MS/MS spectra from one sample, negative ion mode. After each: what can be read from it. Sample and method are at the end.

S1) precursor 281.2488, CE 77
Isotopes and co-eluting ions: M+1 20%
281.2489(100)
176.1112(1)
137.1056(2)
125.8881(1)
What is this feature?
Composition C18H33O2-; not identified further. Elutes at 5.2 min.

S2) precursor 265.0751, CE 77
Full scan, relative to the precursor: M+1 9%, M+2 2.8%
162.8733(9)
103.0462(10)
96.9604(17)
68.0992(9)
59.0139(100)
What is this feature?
Ion formula probably C10H17O6S-. Elutes at 5.2 min.
Assigned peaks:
  59.0139: C2H3O2-
  96.9604: HO4S-

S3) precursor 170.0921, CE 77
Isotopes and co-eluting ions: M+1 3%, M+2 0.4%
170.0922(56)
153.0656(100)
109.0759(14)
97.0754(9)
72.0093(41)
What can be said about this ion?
Neutral losses: NH3 to 153.0656. Elutes at 5.3 min.

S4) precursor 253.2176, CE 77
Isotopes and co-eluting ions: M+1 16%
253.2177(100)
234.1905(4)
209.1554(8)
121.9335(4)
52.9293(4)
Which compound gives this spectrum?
Composition C16H29O2-; not identified further. May be an in-source fragment. Elutes at 5.3 min.

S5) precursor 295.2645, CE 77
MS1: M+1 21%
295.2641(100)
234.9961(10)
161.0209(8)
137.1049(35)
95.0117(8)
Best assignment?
Composition C19H35O2-; not identified further. Elutes at 5.3 min.

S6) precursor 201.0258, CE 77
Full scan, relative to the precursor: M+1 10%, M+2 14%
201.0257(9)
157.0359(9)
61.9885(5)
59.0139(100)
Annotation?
Ranked ion formulas (unconfirmed): C5H13O4S2- (score 0.29, explains 60%). Elutes at 5.3 min.

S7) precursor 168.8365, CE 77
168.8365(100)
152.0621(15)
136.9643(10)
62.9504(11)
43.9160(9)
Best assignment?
Likely inorganic or metal-containing ion. Elutes at 5.3 min.

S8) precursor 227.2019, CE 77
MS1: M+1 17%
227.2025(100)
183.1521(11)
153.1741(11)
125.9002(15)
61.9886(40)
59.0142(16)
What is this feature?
Ion formula probably C14H27O2-. Elutes at 5.3 min.

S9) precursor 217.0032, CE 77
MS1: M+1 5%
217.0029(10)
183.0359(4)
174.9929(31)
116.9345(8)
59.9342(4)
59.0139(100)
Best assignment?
Neutral losses: C2H2O to 174.9929. Ranked ion formulas (unconfirmed): C4H11O6P2- (score 0.48, explains 70%). Elutes at 5.3 min.

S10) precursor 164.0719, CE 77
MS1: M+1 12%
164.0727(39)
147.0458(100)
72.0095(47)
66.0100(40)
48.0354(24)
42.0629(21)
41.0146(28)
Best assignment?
Likely formula C9H11NO2 ([M-H]-, ion C9H10NO2-). This scan alone may not settle the call. Elutes at 5.3 min.
Assigned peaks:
  72.0095: C2H2NO2- loss of C7H8
  147.0458: C9H7O2- loss of NH3
  164.0727: C9H10NO2- (precursor)
Chance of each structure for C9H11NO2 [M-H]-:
  Phenylalanine, NC(Cc1ccccc1)C(=O)O (0.43)
  not listed (0.57)

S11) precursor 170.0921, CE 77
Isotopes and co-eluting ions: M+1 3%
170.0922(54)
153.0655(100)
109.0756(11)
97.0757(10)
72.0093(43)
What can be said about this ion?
Neutral losses: NH3 to 153.0655. Elutes at 5.3 min.

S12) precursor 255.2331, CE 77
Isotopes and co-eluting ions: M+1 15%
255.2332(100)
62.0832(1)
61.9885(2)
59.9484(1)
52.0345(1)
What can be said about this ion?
Composition C16H31O2-; not identified further. May be an in-source fragment. Elutes at 5.3 min.

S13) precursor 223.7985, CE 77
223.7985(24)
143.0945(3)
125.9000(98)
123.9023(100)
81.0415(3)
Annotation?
Likely inorganic or metal-containing ion. Elutes at 5.3 min.

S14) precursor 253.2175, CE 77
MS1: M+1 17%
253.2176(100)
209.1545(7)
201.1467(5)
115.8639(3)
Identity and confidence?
Composition C16H29O2-; not identified further. May be an in-source fragment. Elutes at 5.3 min.

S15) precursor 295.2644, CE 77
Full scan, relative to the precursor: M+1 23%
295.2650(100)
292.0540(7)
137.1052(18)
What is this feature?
Composition C19H35O2-; not identified further. This scan alone may not settle the call. Elutes at 5.3 min.

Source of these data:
Organism: Escherichia coli
Instrument: Thermo Orbitrap Exploris 240
Sample metadata: dose: 4x MIC; time: 4 h; material: bacterial cell pellet; strain: clinical isolate
Dataset: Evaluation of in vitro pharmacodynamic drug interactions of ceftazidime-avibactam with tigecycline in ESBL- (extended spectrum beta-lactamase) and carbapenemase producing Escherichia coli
